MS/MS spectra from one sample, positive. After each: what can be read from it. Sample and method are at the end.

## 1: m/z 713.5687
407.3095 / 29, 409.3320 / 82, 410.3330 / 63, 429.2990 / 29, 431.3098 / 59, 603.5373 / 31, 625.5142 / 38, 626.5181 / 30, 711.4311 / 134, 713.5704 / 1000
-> The ion is C43H78NaO6+. A better scan would help confirm this. Retention 12.8 min.

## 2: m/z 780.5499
86.0985 / 20, 146.9817 / 61 [C2H5NaO4P+], 184.0737 / 1000, 185.0784 / 36, 575.5004 / 42 [C35H68NaO4+], 597.4885 / 61, 598.4872 / 26, 721.4764 / 43 [C39H71NaO8P+ loss of C3H9N], 722.4852 / 23, 780.5529 / 101 [precursor]
-> Tentative composition C42H80NNaO8P+. Class: Glycerophospholipids. Confidence 0.62. Retention 8.0 min.

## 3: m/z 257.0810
103.0561 / 117, 131.0023 / 81, 131.0248 / 21, 131.0491 / 227 [C9H7O+ loss of C6H6O3], 149.0130 / 132, 153.0189 / 1000 [C7H5O4+ loss of C8H8], 154.0212 / 84, 155.0210 / 21, 167.0237 / 69, 257.0801 / 100 [precursor]
-> Tentatively Pinocembrin, O=C1CC(c2ccccc2)Oc2cc(O)cc(O)c21 or a related isomer (C15H12O4, [M+H]+). A better scan would help confirm this. Confidence 0.60. Retention 5.8 min.
Candidates for C15H12O4 [M+H]+, with the chance of each: Pinocembrin, O=C1CC(c2ccccc2)Oc2cc(O)cc(O)c21, p=0.38; Pinocembrin chalcone, O=C(C=Cc1ccccc1)c1c(O)cc(O)cc1O, p=0.12; other, p=0.50

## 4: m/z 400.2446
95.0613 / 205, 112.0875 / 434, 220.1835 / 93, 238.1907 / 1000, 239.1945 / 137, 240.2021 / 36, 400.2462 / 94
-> Neutral losses: C6H10O5 to 238.1907. Small ions: 95.0613 C5H7N2+. Retention 3.9 min.

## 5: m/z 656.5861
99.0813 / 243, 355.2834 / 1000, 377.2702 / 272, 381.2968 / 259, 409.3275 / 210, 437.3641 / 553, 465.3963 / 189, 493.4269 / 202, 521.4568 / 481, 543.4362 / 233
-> The ion is C39H78NO6+. Some main peaks are unassigned, so the spectrum may be mixed. Retention 10.4 min.

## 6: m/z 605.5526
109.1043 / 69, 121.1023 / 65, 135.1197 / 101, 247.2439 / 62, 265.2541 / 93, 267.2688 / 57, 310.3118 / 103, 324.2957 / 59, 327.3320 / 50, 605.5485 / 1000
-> The ion is C39H73O4+. Retention 11.1 min.

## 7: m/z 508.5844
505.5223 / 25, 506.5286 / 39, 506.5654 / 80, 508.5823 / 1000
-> Tentative composition C35H74N+. A better scan would help confirm this. Retention 10.2 min.

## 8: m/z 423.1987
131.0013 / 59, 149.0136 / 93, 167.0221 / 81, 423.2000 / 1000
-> Tentative composition C20H32NaO8+. Another ion of the same compound would help confirm this. Retention 6.1 min.

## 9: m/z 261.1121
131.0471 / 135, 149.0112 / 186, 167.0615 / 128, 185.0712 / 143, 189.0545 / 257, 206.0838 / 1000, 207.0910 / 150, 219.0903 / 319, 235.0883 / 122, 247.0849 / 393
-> The ion is C15H17O4+. A better scan would help confirm this. Some main peaks are unassigned, so the spectrum may be mixed. Retention 3.9 min.

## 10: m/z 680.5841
263.2379 / 191 [C18H31O+], 383.3170 / 770 [C23H43O4+], 384.3165 / 224, 407.3168 / 1000 [C25H43O4+], 408.3195 / 177, 409.3271 / 158, 575.5040 / 619 [C37H67O4+ loss of C4H11NO2], 576.5095 / 277, 597.4804 / 105, 677.4131 / 113
-> Tentative composition C41H78NO6+. Retention 11.0 min.

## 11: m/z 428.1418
136.0623 / 221 [C5H6N5+], 152.0570 / 544 [C5H6N5O+], 178.0708 / 60 [C6H12NO5+], 260.0726 / 40 [C5H14N3O9+ loss of C11H8N2], 262.0925 / 38, 278.0894 / 132, 280.1064 / 53, 296.1003 / 1000 [C11H14N5O5+ loss of C5H8O4], 297.0992 / 99, 298.1114 / 179
-> Likely formula C16H21N5O9 ([M+H]+, ion C16H22N5O9+). Class: Purine nucleosides. Confidence 0.84. Retention 0.4 min.

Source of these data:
Source given for the study: food metagenome
Instrument: maXis
Study design: A broad survey of food and beverage samples (plant, animal, fungal, complex foods and drinks) profiled by untargeted LC-MS/MS after a standard ethanol extraction. The design is a reference catalogue of many food types rather than a controlled intervention.
This injection: setting: solid material, frozen; material: Pizza_cheese_prepared_from_frozen_thick_crust; extract: ethanol-water (19:1); method: C18 reverse phase UHPLC, ESI positive, Bruker maXis impact HD; food category: food_source_complex
Dataset: GFOP - Food - Beverage - Data set 1
Keywords: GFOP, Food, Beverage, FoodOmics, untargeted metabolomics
